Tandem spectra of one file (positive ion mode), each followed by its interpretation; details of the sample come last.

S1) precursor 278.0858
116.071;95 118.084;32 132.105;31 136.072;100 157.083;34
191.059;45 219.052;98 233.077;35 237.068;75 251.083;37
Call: By mass alone: 116.071 C5H10NO2+. Ranked ion formulas (unconfirmed): C10H16NO8+ (40% of fragment height). It comes off at 0.9 min.

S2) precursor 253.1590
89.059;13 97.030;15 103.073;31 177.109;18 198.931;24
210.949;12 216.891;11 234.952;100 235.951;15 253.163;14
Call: By mass alone: 89.059 C4H9O2+. It comes off at 2.3 min.

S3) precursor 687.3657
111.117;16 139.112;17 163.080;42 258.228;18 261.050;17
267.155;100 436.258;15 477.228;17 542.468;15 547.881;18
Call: By mass alone: 111.117 C8H15+. It comes off at 2.9 min.

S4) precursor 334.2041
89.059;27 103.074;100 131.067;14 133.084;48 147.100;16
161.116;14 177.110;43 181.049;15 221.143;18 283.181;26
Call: By mass alone: 89.059 C4H9O2+. Ranked ion formulas (unconfirmed): C19H28NO4+ (64% of fragment height). It comes off at 3.3 min.

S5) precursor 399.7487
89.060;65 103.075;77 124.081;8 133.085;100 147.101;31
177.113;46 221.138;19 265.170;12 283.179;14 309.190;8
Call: By mass alone: 89.060 C4H9O2+. It comes off at 3.4 min.

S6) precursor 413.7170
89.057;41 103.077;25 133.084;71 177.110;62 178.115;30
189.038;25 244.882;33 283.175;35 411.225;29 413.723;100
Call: Not annotated. It comes off at 3.5 min.

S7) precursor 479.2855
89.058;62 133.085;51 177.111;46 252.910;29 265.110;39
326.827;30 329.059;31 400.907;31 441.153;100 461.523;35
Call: By mass alone: 89.058 C4H9O2+. It comes off at 3.6 min.

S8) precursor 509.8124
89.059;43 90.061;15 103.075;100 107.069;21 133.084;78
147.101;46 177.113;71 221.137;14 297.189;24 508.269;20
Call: By mass alone: 107.069 C4H11O3+, 89.059 C4H9O2+. It comes off at 3.6 min.

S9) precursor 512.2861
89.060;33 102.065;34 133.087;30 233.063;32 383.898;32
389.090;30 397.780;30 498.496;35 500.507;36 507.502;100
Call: By mass alone: 89.060 C4H9O2+. It comes off at 3.7 min.

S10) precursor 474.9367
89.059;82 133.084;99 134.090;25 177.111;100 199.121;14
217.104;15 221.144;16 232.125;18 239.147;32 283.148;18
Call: By mass alone: 89.059 C4H9O2+. It comes off at 3.7 min.

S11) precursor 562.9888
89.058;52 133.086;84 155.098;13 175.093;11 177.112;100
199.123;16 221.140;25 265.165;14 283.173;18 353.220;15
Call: Unassigned. It comes off at 3.9 min.

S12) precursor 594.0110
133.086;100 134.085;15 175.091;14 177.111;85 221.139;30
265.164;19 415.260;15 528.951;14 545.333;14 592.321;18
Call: No annotation. It comes off at 3.9 min.

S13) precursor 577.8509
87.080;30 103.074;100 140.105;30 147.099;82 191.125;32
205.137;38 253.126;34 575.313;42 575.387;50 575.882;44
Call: No confident match or formula. It comes off at 4.5 min.

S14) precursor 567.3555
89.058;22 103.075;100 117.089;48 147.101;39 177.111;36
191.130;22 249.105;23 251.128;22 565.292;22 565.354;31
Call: By mass alone: 89.058 C4H9O2+. It comes off at 4.5 min.

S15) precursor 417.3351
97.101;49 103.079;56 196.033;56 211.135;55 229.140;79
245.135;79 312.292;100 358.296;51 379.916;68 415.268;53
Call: By mass alone: 97.101 C7H13+. It comes off at 4.6 min.

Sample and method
Species: Homo sapiens
Acquired on: maXis
This injection: material: facial skin swab; clinical group: healthy; method: C18 reverse phase, ESI positive, maXis; extract: ethanol-water 1:1
Data set: Shiseido skin samples
Tags: skin, beauty products
Repository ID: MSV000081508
